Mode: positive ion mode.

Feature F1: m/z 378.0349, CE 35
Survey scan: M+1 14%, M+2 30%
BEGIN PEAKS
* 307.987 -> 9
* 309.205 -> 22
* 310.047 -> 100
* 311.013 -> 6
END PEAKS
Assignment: Reads as inorganic or metal-containing ion. This scan alone may not settle the call. Estimated probability 0.78. RT 47.9 min.

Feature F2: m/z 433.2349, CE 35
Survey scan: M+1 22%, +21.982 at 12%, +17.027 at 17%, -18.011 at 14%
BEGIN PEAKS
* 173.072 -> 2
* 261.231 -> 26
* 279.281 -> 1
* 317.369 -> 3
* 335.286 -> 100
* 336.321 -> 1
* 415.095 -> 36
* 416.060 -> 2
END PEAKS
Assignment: Tentative composition C21H38O7P+. This scan alone may not settle the call. Much of the strong signal is not assigned to this ion. RT 47.9 min.

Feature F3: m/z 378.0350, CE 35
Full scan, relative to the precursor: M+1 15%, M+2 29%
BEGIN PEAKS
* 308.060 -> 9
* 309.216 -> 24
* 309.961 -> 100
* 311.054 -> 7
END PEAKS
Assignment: Reads as inorganic or metal-containing ion. This scan alone may not settle the call. Estimated probability 0.78. RT 47.9 min.

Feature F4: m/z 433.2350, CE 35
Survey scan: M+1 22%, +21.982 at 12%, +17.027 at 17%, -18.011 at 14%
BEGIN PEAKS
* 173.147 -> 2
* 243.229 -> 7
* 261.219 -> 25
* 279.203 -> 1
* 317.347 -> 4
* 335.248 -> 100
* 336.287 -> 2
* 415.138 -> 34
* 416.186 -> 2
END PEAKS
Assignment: Tentative composition C21H38O7P+. This scan alone may not settle the call. Much of the strong signal is not assigned to this ion. RT 47.9 min.

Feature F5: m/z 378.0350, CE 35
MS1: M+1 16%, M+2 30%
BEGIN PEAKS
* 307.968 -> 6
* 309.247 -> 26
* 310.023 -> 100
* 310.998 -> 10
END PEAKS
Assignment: Reads as inorganic or metal-containing ion. This scan alone may not settle the call. Estimated probability 0.78. RT 47.9 min.

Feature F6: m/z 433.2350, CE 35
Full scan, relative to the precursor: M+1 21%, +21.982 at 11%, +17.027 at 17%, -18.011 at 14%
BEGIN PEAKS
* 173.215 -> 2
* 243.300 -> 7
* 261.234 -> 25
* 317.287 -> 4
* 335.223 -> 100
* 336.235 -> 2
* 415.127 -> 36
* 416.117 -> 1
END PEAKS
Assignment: Tentative composition C21H38O7P+. This scan alone may not settle the call. Estimated probability 0.71. RT 47.9 min.
Peak assignments: 335.223: C20H31O4+

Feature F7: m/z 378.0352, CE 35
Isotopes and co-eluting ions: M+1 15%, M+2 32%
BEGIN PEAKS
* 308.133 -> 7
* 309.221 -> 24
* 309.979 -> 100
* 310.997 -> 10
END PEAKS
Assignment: Reads as inorganic or metal-containing ion. This scan alone may not settle the call. Estimated probability 0.78. RT 47.9 min.

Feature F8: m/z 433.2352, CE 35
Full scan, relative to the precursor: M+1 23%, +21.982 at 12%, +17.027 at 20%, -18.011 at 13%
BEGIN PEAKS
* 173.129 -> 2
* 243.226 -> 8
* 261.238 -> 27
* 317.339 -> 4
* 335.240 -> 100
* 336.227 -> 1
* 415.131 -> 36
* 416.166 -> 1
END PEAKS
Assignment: Tentative composition C21H38O7P+. This scan alone may not settle the call. RT 48.0 min.

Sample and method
Listed for the study as a whole: Jatropha curcas, blank sample
Mass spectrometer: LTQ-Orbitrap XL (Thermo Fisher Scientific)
This injection: organism: Jatropha curcas; dev stage: stage 2; isolate: KDRI2022_SE15_JC0002
Study: Comparison of fruit metabolites among developmental stages of Jatropha curcas
Repository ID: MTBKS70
